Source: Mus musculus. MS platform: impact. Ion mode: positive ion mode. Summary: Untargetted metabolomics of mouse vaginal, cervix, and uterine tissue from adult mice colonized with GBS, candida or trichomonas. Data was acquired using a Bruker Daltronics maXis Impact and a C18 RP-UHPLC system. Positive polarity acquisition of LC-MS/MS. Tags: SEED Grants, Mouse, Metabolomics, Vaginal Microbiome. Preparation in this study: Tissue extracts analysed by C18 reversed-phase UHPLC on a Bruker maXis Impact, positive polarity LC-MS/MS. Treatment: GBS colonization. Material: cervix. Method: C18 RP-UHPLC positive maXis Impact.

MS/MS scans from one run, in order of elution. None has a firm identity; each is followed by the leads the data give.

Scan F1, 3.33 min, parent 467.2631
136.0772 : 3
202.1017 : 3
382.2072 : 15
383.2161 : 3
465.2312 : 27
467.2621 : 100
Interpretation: Best ion formula, uncertain: C24H36N4NaO4+. A better scan would help confirm this.

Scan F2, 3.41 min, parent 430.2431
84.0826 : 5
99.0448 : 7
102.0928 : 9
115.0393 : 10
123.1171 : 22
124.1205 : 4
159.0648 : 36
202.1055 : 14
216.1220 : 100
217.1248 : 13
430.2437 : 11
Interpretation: Likely COC(=O)CCC(=O)OCCN1C(C)(C)CC(OC(=O)CCC(=O)OC)CC1(C)C (C21H35NO8, [M+H]+).
Structure candidates for C21H35NO8 [M+H]+, most likely first: COC(=O)CCC(=O)OCCN1C(C)(C)CC(OC(=O)CCC(=O)OC)CC1(C)C, p=78%; other, p=22%
Fragment ions: 99.0448 C5H7O2+; 115.0393 C5H7O3+; 123.1171 C9H15+; 159.0648 C7H11O4+; 216.1220 C10H18NO4+; 430.2437 C21H36NO8+ (precursor)

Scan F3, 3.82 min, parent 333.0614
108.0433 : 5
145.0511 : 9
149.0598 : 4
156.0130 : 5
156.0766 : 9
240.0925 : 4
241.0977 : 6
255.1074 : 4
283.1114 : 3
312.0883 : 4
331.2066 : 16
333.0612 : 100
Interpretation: Composition C12H14N4NaO4S+; not identified further. A better scan would help confirm this.

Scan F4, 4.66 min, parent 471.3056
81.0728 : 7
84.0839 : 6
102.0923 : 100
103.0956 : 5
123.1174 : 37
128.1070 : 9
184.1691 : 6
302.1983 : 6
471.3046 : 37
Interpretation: Best ion formula, uncertain: C24H43N2O7+. A better scan would help confirm this.
Fragment ions: 102.0923 C5H12NO+; 123.1174 C9H15+; 128.1070 C7H14NO+; 184.1691 C11H22NO+; 471.3046 C24H43N2O7+ (precursor)

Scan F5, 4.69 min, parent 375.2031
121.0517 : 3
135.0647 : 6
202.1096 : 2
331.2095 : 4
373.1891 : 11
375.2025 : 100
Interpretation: Best ion formula, uncertain: C22H28N2NaO2+. This ion alone may not settle the call.

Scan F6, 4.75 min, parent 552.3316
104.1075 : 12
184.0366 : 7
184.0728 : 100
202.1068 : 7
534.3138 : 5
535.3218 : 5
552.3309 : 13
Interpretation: A weak lead: LPC 18:2;O2, C26H50NO9P, [M+H]+.
Fragment ions: 104.1075 C5H14NO+; 184.0366 C4H11NO5P+; 202.1068 C9H16NO4+; 552.3309 C26H51NO9P+ (precursor)

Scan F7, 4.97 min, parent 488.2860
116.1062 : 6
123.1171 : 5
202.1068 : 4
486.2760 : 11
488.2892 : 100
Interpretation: Best ion formula, uncertain: C28H39N3NaO3+. A better scan would help confirm this.
Fragment ions: 116.1062 C6H14NO+; 123.1171 C9H15+; 202.1068 C10H15N2NaO+•; 488.2892 C28H39N3NaO3+ (precursor)

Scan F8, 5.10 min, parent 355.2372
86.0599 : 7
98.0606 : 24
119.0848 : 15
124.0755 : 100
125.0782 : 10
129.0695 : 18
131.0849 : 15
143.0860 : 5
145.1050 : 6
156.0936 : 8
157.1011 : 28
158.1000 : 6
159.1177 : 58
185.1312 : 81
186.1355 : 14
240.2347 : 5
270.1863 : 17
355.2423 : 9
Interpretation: Best ion formula, uncertain: C22H31N2O2+.
Fragment ions: 86.0599 C4H8NO+; 98.0606 C5H8NO+; 119.0848 C9H11+; 124.0755 C7H10NO+; 129.0695 C10H9+; 131.0849 C10H11+; 143.0860 C11H11+; 157.1011 C12H13+ (loss of C10H18N2O2); 159.1177 C12H15+ (loss of C10H16N2O2); 270.1863 C18H24NO+ (loss of C4H7NO)

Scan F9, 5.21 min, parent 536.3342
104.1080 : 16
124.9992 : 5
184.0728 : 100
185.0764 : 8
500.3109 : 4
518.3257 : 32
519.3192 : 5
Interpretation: Likely formula C26H50NO8P ([M+H]+, ion C26H51NO8P+). Class: Glycerophospholipids.
Fragment ions: 124.9992 C2H6O4P+; 518.3257 C26H49NO7P+ (loss of H2O)

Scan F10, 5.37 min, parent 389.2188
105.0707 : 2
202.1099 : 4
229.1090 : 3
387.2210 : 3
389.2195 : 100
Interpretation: Best ion formula, uncertain: C23H30N2NaO2+. A better scan would help confirm this.
Fragment ions: 105.0707 C8H9+; 202.1099 C12H14N2O+•; 229.1090 C14H15NO2+•; 389.2195 C23H30N2NaO2+ (precursor)

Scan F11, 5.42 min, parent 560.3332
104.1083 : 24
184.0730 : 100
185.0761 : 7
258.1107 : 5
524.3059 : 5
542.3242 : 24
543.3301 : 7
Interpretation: Likely formula C28H50NO8P ([M+H]+, ion C28H51NO8P+).
Fragment ions: 258.1107 C8H21NO6P+; 542.3242 C28H49NO7P+ (loss of H2O)

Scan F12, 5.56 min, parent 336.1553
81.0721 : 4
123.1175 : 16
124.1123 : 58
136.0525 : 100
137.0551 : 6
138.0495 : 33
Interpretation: Best ion formula, uncertain: C15H27ClNO5+.
Structure candidates for C15H26ClNO5 [M+H]+, most likely first: CC1(C)CC(OC(=O)CCC(=O)O)CC(C)(C)N1OCCCl (in silico), p=15%; other, p=85%
Fragment ions: 123.1175 C9H15+; 124.1123 C8H14N+; 136.0525 C5H11ClNO+

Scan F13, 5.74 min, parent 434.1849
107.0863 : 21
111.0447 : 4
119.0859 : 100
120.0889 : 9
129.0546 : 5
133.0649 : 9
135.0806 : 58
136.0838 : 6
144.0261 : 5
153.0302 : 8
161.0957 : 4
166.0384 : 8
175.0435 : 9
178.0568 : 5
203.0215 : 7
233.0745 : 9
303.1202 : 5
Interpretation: Fragments with one fitting formula: 135.0806 C9H11O+, 119.0859 C9H11+, 107.0863 C8H11+. No formula scored well. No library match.

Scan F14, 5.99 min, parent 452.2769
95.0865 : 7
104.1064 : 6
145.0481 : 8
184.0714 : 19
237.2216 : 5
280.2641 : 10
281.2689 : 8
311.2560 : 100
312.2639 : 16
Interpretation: Composition C21H43NO7P+; not identified further. A better scan would help confirm this.

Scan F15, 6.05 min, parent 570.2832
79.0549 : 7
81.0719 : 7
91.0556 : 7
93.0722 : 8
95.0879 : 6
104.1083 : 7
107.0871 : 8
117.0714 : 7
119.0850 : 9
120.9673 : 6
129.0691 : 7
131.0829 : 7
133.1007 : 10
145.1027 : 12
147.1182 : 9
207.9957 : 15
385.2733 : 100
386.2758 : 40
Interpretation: A weak lead: LPS 22:6, C28H44NO9P, [M+H]+. A better scan would help confirm this.
Fragment ions: 79.0549 C6H7+; 119.0850 C9H11+; 129.0691 C10H9+; 133.1007 C10H13+; 385.2733 C25H37O3+ (loss of C3H8NO6P)

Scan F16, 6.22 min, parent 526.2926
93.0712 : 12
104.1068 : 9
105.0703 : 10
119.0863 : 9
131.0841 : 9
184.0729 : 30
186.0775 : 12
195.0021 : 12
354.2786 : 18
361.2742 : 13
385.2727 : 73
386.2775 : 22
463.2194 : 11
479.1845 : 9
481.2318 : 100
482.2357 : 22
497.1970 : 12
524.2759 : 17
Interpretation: Composition C27H45NO7P+; not identified further. A better scan would help confirm this.

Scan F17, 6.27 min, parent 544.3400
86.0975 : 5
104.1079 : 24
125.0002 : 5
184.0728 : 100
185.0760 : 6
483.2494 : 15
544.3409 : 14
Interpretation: Probably LPC 20:4, C28H50NO7P, as [M+H]+.
Fragment ions: 104.1079 C5H14NO+; 125.0002 C2H6O4P+; 544.3409 C28H51NO7P+ (precursor)

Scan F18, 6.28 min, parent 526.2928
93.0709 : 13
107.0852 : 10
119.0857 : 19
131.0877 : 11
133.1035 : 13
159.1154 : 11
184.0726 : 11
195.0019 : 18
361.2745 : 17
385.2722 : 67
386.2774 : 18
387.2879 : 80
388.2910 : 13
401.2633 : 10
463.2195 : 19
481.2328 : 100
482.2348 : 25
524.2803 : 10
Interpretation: Best ion formula, uncertain: C27H45NO7P+.
Fragment ions: 107.0852 C8H11+; 119.0857 C9H11+; 361.2745 C23H37O3+ (loss of C4H8NO4P); 387.2879 C25H39O3+ (loss of C2H6NO4P); 481.2328 C25H38O7P+ (loss of C2H7N)

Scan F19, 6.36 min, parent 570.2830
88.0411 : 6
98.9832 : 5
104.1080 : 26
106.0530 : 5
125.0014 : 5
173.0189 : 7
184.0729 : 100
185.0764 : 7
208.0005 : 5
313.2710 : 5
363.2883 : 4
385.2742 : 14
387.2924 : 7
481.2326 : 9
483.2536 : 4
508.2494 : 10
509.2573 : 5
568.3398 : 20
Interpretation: A weak lead: LPS 22:6, C28H44NO9P, [M+H]+. A better scan would help confirm this.
Fragment ions: 98.9832 H4O4P+; 104.1080 C5H14NO+; 208.0005 C5H7NO6P+; 363.2883 C23H39O3+; 385.2742 C25H37O3+ (loss of C3H8NO6P)

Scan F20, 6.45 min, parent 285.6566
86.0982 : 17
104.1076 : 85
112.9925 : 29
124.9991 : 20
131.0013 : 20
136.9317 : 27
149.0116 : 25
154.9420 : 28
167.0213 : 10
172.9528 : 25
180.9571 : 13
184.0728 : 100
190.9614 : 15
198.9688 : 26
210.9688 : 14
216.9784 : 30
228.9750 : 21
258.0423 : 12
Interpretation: Likely inorganic or metal-containing ion. A better scan would help confirm this.

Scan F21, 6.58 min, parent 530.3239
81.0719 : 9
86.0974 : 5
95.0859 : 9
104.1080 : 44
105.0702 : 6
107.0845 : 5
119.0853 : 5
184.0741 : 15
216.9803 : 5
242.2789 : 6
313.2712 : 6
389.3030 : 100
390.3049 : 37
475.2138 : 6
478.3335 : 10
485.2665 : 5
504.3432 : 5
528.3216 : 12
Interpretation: Composition C27H49NO7P+; not identified further. A better scan would help confirm this.

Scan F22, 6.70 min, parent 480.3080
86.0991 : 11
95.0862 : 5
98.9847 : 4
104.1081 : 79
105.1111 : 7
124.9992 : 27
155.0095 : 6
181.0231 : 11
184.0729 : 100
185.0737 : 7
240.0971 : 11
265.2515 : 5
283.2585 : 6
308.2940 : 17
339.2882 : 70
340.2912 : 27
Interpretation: Composition C23H47NO7P+; not identified further. Class: Glycerophospholipids. A better scan would help confirm this.
Fragment ions: 95.0862 C7H11+; 98.9847 H4O4P+; 124.9992 C2H6O4P+; 155.0095 C3H8O5P+; 265.2515 C18H33O+; 308.2940 C20H38NO+ (loss of C3H9O6P); 339.2882 C21H39O3+ (loss of C2H8NO4P)

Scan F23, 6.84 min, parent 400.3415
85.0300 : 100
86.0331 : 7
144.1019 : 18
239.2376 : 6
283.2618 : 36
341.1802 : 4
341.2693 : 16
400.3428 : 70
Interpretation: Composition C23H46NO4+; not identified further. A better scan would help confirm this.

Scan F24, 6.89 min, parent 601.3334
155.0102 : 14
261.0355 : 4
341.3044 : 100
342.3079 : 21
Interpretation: Probably LPI 18:0, C27H53O12P, as [M+H]+.
Fragment ions: 155.0102 C3H8O5P+; 341.3044 C21H41O3+

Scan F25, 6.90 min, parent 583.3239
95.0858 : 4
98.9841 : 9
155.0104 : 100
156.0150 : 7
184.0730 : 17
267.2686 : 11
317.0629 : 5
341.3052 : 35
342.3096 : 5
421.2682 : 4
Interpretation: Probably LPI 18:0, C27H53O12P, as [M+H-H2O]+.
Fragment ions: 95.0858 C7H11+; 98.9841 H4O4P+; 155.0104 C3H8O5P+; 267.2686 C18H35O+; 317.0629 C9H18O10P+; 341.3052 C21H41O3+
